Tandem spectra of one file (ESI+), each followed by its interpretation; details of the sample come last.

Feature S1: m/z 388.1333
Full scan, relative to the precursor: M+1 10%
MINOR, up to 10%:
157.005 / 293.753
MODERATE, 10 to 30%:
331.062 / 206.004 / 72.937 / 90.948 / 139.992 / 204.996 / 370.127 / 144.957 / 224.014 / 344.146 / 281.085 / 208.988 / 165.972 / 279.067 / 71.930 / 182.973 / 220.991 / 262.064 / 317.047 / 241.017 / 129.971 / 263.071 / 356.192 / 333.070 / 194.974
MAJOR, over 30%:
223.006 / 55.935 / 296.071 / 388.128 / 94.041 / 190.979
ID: Probably not a sample metabolite as such: iron adduct ion, FeC17H31NO3Cl+. Estimated probability 0.81. Retention 12.0 min. Energy setting: 32.

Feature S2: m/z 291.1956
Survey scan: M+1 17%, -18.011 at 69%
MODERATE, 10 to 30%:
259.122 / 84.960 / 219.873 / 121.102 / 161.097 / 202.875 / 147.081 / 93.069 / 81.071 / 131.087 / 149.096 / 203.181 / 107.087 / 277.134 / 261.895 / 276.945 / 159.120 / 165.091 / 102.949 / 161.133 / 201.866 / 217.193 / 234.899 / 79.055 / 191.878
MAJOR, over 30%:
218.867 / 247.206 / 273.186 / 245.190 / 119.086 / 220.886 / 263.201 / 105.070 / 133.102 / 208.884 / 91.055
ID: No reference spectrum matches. No formula scored well. Losses from the precursor: H2O to 273.186, CO to 263.201, CO2 to 247.206, CH2O2 to 245.190. By mass alone: 161.133 C12H17+, 121.102 C9H13+, 119.086 C9H11+, 105.070 C8H9+, 93.069 C7H9+, 79.055 C6H7+. Retention 12.0 min. Energy setting: 32.

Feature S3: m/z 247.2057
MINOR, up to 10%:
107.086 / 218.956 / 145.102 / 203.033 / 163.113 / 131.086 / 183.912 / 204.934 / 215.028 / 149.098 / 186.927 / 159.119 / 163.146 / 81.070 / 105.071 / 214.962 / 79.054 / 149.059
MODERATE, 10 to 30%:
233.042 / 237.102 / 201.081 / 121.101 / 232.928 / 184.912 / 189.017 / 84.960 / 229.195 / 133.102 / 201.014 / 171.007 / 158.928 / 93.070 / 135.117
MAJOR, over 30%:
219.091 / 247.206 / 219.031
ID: The ion is C17H27O+. A better scan would help confirm this. The spectrum may be mixed. Retention 12.0 min. Energy setting: 32.

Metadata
Organism or sample type: Homo sapiens
Instrument: Thermo Q Exactive HF-X Orbitrap
Study design: Pilot study testing the feasibility of untargeted metabolomics on human seminal plasma from a cohort on environmental effects on sperm and development. Samples are grouped by semen quality and live birth outcome, alongside NIST plasma reference material and pooled QC samples.
Preparation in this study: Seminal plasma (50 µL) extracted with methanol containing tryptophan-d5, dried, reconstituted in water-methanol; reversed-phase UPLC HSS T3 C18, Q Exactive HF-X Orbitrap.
Sample metadata: clinical group: low semen quality; birth outcome: Live birth; material: seminal plasma; seminal quality: LSQ
Study: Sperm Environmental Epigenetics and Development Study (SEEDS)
